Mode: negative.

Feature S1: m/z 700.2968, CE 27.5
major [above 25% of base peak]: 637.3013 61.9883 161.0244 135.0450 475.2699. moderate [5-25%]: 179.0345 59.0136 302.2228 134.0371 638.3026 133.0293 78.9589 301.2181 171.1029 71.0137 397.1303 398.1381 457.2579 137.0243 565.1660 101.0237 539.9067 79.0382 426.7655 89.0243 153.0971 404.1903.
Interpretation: Best ion formula, uncertain: C36H46NO13-.
Peak assignments: m/z 59.0136 C2H3O2- | m/z 71.0137 C3H3O2- | m/z 89.0243 C3H5O3- | m/z 101.0237 C4H5O3- | m/z 133.0293 C8H5O2- | m/z 134.0371 C8H6O2-• | m/z 135.0450 C8H7O2- | m/z 137.0243 C7H5O3- | m/z 161.0244 C9H5O3- | m/z 171.1029 C9H15O3- | m/z 179.0345 C9H7O4- | m/z 301.2181 C20H29O2- | m/z 397.1303 C22H21O7- | m/z 475.2699 C27H39O7-

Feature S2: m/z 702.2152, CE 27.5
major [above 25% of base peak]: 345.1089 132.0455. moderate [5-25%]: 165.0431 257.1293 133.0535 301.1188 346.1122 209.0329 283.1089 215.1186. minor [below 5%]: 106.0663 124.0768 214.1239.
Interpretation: Low-mass fragments fit 132.0455 C8H6NO-.

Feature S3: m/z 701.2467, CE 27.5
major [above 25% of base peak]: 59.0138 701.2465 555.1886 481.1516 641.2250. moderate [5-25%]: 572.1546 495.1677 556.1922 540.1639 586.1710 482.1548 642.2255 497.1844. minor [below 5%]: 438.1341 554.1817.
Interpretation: Mass differences fit C6H10O4 to 555.1886. Low-mass fragments fit 59.0138 C2H3O2-.

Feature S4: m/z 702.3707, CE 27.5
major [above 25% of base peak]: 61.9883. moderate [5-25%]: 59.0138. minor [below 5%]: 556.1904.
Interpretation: Low-mass fragments fit 59.0138 C2H3O2-. Formula candidates: C34H56NO14- (score 0.80, explains 76%).

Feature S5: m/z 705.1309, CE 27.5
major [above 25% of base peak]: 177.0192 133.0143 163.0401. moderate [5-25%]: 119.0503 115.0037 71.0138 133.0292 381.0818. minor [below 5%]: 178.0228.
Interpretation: Low-mass fragments fit 115.0037 C4H3O4-, 71.0138 C3H3O2-.

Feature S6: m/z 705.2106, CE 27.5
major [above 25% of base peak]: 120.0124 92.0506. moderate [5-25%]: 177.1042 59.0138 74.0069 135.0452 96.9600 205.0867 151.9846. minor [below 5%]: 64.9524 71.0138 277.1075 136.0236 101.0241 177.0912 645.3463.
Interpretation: Low-mass fragments fit 92.0506 C6H6N-, 59.0138 C2H3O2-.

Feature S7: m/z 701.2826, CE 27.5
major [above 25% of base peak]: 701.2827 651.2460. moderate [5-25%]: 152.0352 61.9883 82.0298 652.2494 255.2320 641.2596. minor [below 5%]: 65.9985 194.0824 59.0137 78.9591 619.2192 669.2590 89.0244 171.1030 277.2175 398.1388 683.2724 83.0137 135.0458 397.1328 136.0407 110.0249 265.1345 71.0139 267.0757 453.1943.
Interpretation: Mass differences fit CH4O to 669.2590. Low-mass fragments fit 171.1030 C9H15O3-, 152.0352 C7H6NO3-, 110.0249 C5H4NO2-, 89.0244 C3H5O3-, 83.0137 C4H3O2-, 82.0298 C4H4NO-, 71.0139 C3H3O2-, 59.0137 C2H3O2-.

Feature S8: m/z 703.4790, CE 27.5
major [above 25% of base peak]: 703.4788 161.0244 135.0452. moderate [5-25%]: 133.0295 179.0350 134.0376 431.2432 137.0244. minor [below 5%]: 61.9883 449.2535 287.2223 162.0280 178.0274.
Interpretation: Best ion formula, uncertain: C41H67O9-.
Peak assignments: m/z 133.0295 C8H5O2- | m/z 134.0376 C8H6O2-• | m/z 135.0452 C8H7O2- | m/z 137.0244 C7H5O3- | m/z 161.0244 C9H5O3- | m/z 179.0350 C9H7O4- | m/z 703.4788 precursor

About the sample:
Organism listed for the study: Adiantum capillus-veneris
MS platform: Q Exactive
Study: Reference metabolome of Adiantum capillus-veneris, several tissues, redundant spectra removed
